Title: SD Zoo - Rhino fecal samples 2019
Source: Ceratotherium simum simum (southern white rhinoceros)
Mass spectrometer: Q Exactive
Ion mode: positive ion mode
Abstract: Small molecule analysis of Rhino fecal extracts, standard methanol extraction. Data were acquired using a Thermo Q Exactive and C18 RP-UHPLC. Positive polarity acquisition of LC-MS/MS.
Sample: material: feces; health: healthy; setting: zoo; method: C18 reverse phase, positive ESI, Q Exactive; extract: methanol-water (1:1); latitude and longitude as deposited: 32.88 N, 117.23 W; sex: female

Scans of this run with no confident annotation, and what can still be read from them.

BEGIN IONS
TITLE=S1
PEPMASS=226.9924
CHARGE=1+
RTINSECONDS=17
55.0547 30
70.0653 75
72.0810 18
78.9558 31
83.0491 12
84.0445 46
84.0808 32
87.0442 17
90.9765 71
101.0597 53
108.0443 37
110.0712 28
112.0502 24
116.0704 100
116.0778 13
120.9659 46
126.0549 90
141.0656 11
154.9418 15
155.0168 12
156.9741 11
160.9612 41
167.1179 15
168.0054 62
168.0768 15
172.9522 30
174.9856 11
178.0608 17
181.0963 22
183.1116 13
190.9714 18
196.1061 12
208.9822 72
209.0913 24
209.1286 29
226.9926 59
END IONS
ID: Losses from the precursor: H2O to 208.9822, 2 H2O to 190.9714. No formula scored well. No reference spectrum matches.

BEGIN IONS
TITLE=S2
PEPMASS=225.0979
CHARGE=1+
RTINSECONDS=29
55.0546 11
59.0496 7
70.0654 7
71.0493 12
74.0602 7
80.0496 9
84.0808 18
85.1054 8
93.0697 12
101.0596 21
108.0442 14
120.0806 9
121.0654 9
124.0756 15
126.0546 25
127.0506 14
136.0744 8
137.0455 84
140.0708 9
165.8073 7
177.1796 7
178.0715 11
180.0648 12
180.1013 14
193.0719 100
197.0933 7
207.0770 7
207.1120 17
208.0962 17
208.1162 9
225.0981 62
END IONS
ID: C9H13N4O3+; most likely C9H12N4O3 as [M+H]+. No structure assigned. Likely class: Imidazopyrimidines. A better scan would help confirm this.
Peak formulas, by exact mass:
m/z 55.0546 C4H7+ (loss of C5H6N4O3)
m/z 59.0496 C3H7O+ (loss of C6H6N4O2)
m/z 70.0654 C4H8N+ (loss of C5H5N3O3)
m/z 71.0493 C4H7O+ (loss of C5H6N4O2)
m/z 74.0602 C3H8NO+ (loss of C6H5N3O2)
m/z 80.0496 C5H6N+ (loss of C4H7N3O3)
m/z 84.0808 C5H10N+ (loss of C4H3N3O3)
m/z 93.0697 C7H9+ (loss of C2H4N4O3)
m/z 101.0596 C5H9O2+ (loss of C4H4N4O)
m/z 108.0442 C6H6NO+ (loss of C3H7N3O2)
m/z 120.0806 C8H10N+ (loss of CH3N3O3)
m/z 124.0756 C7H10NO+ (loss of C2H3N3O2)
m/z 126.0546 C6H8NO2+ (loss of C3H5N3O)
m/z 127.0506 C5H7N2O2+ (loss of C4H6N2O)
m/z 137.0455 C5H5N4O+ (loss of C4H8O2)
m/z 140.0708 C7H10NO2+ (loss of C2H3N3O)
m/z 180.1013 C8H12N4O+•
m/z 193.0719 C8H9N4O2+ (loss of CH4O)
m/z 208.0962 C9H12N4O2+•
m/z 225.0981 C9H13N4O3+ precursor

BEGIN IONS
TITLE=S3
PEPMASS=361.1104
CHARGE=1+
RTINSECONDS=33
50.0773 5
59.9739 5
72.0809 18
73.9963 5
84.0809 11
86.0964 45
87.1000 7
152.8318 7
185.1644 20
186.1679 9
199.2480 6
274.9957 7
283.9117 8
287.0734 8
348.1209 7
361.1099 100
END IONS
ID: Low-mass fragments fit 86.0964 C5H12N+, 84.0809 C5H10N+, 72.0809 C4H10N+. Commonly read as 86.0964 (leucine or isoleucine immonium), 84.0809 (lysine or pipecolate immonium), though other structures fit. No formula scored well. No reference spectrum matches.

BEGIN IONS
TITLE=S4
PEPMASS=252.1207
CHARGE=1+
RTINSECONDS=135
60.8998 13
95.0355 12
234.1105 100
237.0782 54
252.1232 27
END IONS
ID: C11H19NNaO4+; most likely C11H19NO4 as [M+Na]+. No structure assigned. Another ion of the same compound would help confirm this.
Peak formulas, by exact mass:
m/z 234.1105 C11H17NNaO3+ (loss of H2O)
m/z 252.1232 C11H19NNaO4+ precursor

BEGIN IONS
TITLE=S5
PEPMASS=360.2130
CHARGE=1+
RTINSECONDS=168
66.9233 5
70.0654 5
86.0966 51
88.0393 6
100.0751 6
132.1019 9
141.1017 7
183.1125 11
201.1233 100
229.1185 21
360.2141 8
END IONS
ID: Tentatively Asp-Leu-Ile, CCC(C)C(NC(=O)C(CC(C)C)NC(=O)C(N)CC(=O)O)C(=O)O or a related isomer (C16H29N3O6, [M+H]+).
Peak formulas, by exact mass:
m/z 70.0654 C4H8N+
m/z 86.0966 C5H12N+
m/z 88.0393 C3H6NO2+
m/z 100.0751 C5H10NO+
m/z 132.1019 C6H14NO2+
m/z 141.1017 C7H13N2O+
m/z 183.1125 C9H15N2O2+ (loss of C7H15NO4)
m/z 201.1233 C9H17N2O3+ (loss of C7H13NO3)
m/z 229.1185 C10H17N2O4+ (loss of C6H13NO2)
m/z 360.2141 C16H30N3O6+ precursor
Possible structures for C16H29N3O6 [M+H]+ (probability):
Asp-Ile-Ile, CCC(C)C(NC(=O)C(NC(=O)C(N)CC(=O)O)C(C)CC)C(=O)O: 0.11
Asp-Leu-Ile, CCC(C)C(NC(=O)C(CC(C)C)NC(=O)C(N)CC(=O)O)C(=O)O: 0.08
Asp-Leu-Leu, CC(C)CC(NC(=O)C(CC(C)C)NC(=O)C(N)CC(=O)O)C(=O)O: 0.07
Asp-Ile-Leu, CCC(C)C(NC(=O)C(N)CC(=O)O)C(=O)NC(CC(C)C)C(=O)O: 0.07
none of these: 0.67

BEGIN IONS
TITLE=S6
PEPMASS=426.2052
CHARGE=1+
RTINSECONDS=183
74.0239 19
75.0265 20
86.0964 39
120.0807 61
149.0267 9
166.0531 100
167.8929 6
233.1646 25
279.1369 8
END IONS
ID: C20H32N3O5S+; most likely C20H31N3O5S as [M+H]+. No structure assigned.
Peak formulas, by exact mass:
m/z 74.0239 C2H4NO2+
m/z 75.0265 C3H7S+
m/z 86.0964 C5H12N+
m/z 120.0807 C8H10N+
m/z 149.0267 C5H9O3S+
m/z 166.0531 C5H12NO3S+
m/z 233.1646 C14H21N2O+ (loss of C6H11NO4S)
Possible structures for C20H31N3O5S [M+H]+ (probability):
CC(C)CC(N)C(=O)NC(Cc1ccccc1)C(=O)NC(CCS(C)=O)C(=O)O (in silico): 0.07
CC(C)CC(NC(=O)C(N)Cc1ccccc1)C(=O)NC(CCS(C)=O)C(=O)O (in silico): 0.05
CCC(C)C(N)C(=O)NC(Cc1ccccc1)C(=O)NC(CCS(C)=O)C(=O)O (in silico): 0.03
none of these: 0.85

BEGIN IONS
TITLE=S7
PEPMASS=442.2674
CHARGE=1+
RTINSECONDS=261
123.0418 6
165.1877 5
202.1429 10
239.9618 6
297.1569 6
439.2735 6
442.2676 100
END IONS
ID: C23H37N3NaO4+; most likely C23H37N3O4 as [M+Na]+. No structure assigned. Another ion of the same compound would help confirm this.
Peak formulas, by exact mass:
m/z 123.0418 C5H8NaO2+
m/z 202.1429 C10H20NO3+
m/z 297.1569 C16H22N2NaO2+ (loss of C7H15NO2)
m/z 442.2676 C23H37N3NaO4+ precursor

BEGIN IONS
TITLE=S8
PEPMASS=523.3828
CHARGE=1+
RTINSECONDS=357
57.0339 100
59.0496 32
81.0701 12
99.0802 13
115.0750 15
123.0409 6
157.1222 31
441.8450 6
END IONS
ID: C27H55O9+; most likely C27H54O9 as [M+H]+. No structure assigned. Likely class: Organooxygen compounds. A better scan would help confirm this.
Peak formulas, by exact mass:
m/z 57.0339 C3H5O+
m/z 59.0496 C3H7O+
m/z 81.0701 C6H9+
m/z 99.0802 C6H11O+
m/z 115.0750 C6H11O2+
m/z 157.1222 C9H17O2+
Possible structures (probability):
PPG (9), CC(O)COC(C)COC(C)COC(C)COC(C)COC(C)COC(C)COC(C)COC(C)CO as [M+H-H2O]+: 0.13
C=CCOCC(C)OCC(C)OCC(C)OCC(C)OCC(C)OCC(C)OCC(C)OCC(C)O as [M+H]+ (in silico): 0.11
C=CCOC(C)COC(C)COC(C)COC(C)COC(C)COC(C)COC(C)COC(C)CO as [M+H]+ (in silico): 0.03
none of these: 0.73

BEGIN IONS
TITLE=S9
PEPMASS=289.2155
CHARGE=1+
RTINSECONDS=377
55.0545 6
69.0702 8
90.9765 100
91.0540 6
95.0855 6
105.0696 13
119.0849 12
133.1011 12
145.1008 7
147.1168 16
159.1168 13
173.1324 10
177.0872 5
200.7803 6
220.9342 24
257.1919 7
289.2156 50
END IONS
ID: Best ion formula, uncertain: C19H29O2+. The call may need more than this one scan. Some main peaks are unassigned, so the spectrum may be mixed.

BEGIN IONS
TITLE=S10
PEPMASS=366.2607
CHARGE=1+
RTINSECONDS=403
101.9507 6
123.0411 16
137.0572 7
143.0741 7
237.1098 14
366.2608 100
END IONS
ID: Best ion formula, uncertain: C19H37NNaO4+.
Peak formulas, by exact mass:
m/z 123.0411 C5H8NaO2+
m/z 137.0572 C6H10NaO2+
m/z 237.1098 C11H18NaO4+ (loss of C8H19N)
m/z 366.2608 C19H37NNaO4+ precursor
Possible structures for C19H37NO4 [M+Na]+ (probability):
2-[(2-methylpropan-2-yl)oxycarbonylamino]tetradecanoic acid, CCCCCCCCCCCCC(NC(=O)OC(C)(C)C)C(=O)O: 0.38
Ser-C16:0, CCCCCCCCCCCCCCCC(=O)NC(CO)C(=O)O: 0.13
none of these: 0.49

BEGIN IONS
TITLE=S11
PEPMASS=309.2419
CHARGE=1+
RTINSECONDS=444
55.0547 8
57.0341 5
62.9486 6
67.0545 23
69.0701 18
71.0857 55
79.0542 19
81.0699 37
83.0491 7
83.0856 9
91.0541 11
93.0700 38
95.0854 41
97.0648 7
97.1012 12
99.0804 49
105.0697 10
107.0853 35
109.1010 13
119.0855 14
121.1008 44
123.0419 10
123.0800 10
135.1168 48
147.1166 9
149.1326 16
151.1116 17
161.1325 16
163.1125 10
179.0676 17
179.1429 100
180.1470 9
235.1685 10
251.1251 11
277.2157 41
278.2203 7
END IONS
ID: A weak lead: FA 18:3;O methyl ester, C19H32O3, [M+H]+.
Peak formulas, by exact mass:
m/z 55.0547 C4H7+
m/z 57.0341 C3H5O+
m/z 67.0545 C5H7+
m/z 69.0701 C5H9+
m/z 71.0857 C5H11+
m/z 79.0542 C6H7+
m/z 81.0699 C6H9+
m/z 83.0491 C5H7O+
m/z 83.0856 C6H11+
m/z 91.0541 C7H7+
m/z 93.0700 C7H9+
m/z 95.0854 C7H11+
m/z 97.0648 C6H9O+
m/z 97.1012 C7H13+
m/z 99.0804 C6H11O+
m/z 105.0697 C8H9+
m/z 107.0853 C8H11+
m/z 109.1010 C8H13+
m/z 119.0855 C9H11+ (loss of C10H22O3)
m/z 121.1008 C9H13+ (loss of C10H20O3)
m/z 123.0800 C8H11O+ (loss of C11H22O2)
m/z 135.1168 C10H15+ (loss of C9H18O3)
m/z 147.1166 C11H15+ (loss of C8H18O3)
m/z 149.1326 C11H17+ (loss of C8H16O3)
m/z 151.1116 C10H15O+ (loss of C9H18O2)
m/z 161.1325 C12H17+ (loss of C7H16O3)
m/z 163.1125 C11H15O+ (loss of C8H18O2)
m/z 179.1429 C12H19O+ (loss of C7H14O2)
m/z 235.1685 C15H23O2+ (loss of C4H10O)
m/z 277.2157 C18H29O2+ (loss of CH4O)
